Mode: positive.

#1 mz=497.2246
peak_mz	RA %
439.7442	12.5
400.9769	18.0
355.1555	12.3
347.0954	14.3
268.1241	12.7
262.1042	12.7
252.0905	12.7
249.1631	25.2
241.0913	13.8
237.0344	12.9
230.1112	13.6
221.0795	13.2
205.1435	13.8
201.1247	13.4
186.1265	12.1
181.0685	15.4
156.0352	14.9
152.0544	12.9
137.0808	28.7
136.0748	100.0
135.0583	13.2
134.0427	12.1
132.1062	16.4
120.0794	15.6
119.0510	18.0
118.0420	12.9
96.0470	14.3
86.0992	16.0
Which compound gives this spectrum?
Tentative composition C22H33N4O9+. Elutes at 2.8 min.
Peak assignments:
- 118.0420 C8H6O+•
- 120.0794 C8H10N+
- 136.0748 C8H10NO+
- 152.0544 C4H10NO5+
- 186.1265 C13H16N+
- 201.1247 C12H15N3+•
- 221.0795 C12H13O4+
- 249.1631 C19H21+
- 252.0905 C15H12N2O2+•
- 347.0954 C12H17N3O9+•

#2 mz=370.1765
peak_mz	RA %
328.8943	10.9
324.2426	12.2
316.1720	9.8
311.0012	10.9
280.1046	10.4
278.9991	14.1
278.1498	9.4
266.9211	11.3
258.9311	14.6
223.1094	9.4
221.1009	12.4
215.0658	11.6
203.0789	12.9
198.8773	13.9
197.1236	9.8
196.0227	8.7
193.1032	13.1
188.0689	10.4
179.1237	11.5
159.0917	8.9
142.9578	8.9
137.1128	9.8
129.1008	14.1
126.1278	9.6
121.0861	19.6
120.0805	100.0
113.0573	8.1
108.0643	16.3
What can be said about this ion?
Tentative composition C20H24N3O4+. Elutes at 3.4 min.

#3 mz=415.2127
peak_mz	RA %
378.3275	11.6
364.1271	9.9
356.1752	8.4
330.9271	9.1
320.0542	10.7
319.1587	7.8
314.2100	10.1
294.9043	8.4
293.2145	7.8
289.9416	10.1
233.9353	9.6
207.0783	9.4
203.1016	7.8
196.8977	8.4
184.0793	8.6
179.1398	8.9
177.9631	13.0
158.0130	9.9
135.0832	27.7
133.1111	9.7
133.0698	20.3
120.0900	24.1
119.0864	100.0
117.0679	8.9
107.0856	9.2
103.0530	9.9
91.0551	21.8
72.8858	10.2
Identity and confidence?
The ion is C24H31O6+. Elutes at 6.2 min.

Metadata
Species: Pseudomonas aeruginosa
Instrument: maXis
Sample: strain: PACF08; treatment: no bicarbonate (control)
Data set: Bicarbonate and Pseudomonas 3D
